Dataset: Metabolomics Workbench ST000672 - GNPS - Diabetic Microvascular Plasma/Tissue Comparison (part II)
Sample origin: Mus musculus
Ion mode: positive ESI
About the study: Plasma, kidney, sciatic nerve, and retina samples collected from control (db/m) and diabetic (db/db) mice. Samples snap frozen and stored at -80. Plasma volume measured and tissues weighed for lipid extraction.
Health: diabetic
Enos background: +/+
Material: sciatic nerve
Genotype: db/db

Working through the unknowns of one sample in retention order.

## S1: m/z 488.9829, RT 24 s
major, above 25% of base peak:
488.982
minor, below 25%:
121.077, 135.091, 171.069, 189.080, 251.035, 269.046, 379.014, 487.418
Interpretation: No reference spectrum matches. Formula candidates: C11H15N4O12P2S+ (96% of fragment height).

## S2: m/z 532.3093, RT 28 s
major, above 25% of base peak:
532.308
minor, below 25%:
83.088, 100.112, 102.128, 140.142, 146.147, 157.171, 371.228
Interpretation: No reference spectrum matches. No confident formula. Low-mass fragments fit 157.171 C9H21N2+, 102.128 C6H16N+, 100.112 C6H14N+.

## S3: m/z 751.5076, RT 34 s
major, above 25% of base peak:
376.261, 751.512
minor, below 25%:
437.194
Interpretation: Tentatively CC(C)(C)C(=O)Nc1cc(NC(=O)C(C)(C)C)cc(NC(=O)C(C)(C)C)c1 (C21H33N3O3, [2M+H]+). Another ion of the same compound would help confirm this. Confidence 0.52.
Annotated peaks: 751.512 precursor | 376.261 C21H34N3O3+

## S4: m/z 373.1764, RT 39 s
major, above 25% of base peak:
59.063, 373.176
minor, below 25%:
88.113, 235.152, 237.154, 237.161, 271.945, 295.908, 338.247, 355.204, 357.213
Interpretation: Ion formula probably C20H25N2O5+. Another ion of the same compound would help confirm this.

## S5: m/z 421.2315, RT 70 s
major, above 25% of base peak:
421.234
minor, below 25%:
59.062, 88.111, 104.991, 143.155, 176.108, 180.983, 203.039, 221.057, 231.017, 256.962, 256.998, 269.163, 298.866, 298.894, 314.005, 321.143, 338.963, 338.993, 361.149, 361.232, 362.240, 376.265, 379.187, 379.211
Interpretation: Ion formula probably C18H39NaO7P+.

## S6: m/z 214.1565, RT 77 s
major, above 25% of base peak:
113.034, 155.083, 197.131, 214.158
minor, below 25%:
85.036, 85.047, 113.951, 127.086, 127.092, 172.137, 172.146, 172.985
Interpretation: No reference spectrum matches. No confident formula. Mass differences fit NH3 to 197.131.

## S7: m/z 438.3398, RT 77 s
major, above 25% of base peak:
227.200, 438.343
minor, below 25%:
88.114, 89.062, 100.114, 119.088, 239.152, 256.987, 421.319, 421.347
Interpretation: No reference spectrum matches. Formula candidates: C22H48NO7+ (59% of fragment height).

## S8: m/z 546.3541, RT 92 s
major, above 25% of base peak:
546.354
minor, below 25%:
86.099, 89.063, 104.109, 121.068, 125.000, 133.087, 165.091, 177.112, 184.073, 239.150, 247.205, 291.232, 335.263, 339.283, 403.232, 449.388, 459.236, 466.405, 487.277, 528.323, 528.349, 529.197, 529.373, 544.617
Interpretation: Ion C28H53NO7P+, likely [M+H]+ of C28H52NO7P; structure open. Likely class: Glycerophospholipids. Confidence 0.85.
Annotated peaks: 546.354 precursor | 528.349 C28H51NO6P+ (H2O lost) | 449.388 C28H51NO3+• | 291.232 C19H31O2+ | 247.205 C17H27O+ | 184.073 C5H15NO4P+ | 165.091 C10H13O2+ | 125.000 C2H6O4P+

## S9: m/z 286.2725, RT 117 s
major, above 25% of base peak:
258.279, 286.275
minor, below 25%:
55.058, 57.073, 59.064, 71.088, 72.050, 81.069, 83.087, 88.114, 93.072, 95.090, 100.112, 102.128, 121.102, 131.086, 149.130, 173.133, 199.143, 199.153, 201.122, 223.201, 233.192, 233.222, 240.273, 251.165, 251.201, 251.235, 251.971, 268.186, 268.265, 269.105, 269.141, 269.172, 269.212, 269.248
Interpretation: Ion formula probably C17H36NO2+. This scan alone may not settle the call. Confidence 0.78.
Annotated peaks: 286.275 precursor | 269.248 C17H33O2+ (NH3 lost) | 268.265 C17H34NO+ (H2O lost) | 258.279 C16H36NO+ (CO lost) | 121.102 C9H13+ | 100.112 C6H14N+

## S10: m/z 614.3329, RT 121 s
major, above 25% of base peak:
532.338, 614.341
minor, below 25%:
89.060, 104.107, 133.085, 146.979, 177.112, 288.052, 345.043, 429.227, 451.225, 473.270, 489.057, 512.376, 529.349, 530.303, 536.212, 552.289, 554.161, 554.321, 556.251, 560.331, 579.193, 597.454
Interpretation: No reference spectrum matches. Formula candidates: C34H48NO9+ (67% of fragment height). Low-mass fragments fit 104.107 C5H14NO+.

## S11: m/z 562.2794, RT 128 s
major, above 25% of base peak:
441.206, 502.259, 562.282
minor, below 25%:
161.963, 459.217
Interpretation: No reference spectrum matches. Formula candidates: C33H40NO7+ (80% of fragment height). Mass differences fit C2H4O2 to 502.259.

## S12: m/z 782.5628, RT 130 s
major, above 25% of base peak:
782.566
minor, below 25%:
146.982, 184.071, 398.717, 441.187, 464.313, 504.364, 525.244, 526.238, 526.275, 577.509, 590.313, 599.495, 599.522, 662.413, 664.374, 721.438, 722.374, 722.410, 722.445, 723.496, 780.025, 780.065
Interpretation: Ion formula probably C42H82NNaO8P+. Likely class: Glycerophospholipids. Confidence 0.85.
Annotated peaks: 782.566 precursor | 723.496 C39H73NaO8P+ (C3H9N lost) | 504.364 C28H51NNaO5+ | 146.982 C2H5NaO4P+

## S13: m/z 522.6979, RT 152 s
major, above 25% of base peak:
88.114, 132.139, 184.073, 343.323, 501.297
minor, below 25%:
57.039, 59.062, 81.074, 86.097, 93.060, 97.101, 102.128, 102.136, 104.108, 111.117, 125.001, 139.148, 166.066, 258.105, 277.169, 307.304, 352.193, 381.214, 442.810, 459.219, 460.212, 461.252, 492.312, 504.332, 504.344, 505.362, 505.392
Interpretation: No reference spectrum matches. No confident formula. Low-mass fragments fit 132.139 C7H18NO+, 111.117 C8H15+, 104.108 C5H14NO+, 102.128 C6H16N+, 86.097 C5H12N+.

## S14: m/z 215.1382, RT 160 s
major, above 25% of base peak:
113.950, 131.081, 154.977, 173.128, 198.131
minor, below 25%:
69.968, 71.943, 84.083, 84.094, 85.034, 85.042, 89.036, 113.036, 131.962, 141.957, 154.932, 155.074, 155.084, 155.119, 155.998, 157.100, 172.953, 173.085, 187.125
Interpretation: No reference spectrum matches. No confident formula. Mass differences fit C2H2O to 173.128. Low-mass fragments fit 131.081 C5H11N2O2+.

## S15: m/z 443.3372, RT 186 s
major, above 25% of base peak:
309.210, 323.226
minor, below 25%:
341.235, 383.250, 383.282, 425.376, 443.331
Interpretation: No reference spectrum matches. Formula candidates: C26H43N4O2+ (70% of fragment height).

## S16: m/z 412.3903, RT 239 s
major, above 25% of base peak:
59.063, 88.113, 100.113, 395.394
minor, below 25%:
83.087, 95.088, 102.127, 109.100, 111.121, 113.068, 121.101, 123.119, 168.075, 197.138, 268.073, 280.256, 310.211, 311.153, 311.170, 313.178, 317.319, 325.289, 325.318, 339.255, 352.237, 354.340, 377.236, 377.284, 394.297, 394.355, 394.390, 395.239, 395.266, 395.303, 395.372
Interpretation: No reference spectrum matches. No confident formula. Low-mass fragments fit 102.127 C6H16N+, 100.113 C6H14N+, 88.113 C5H14N+.
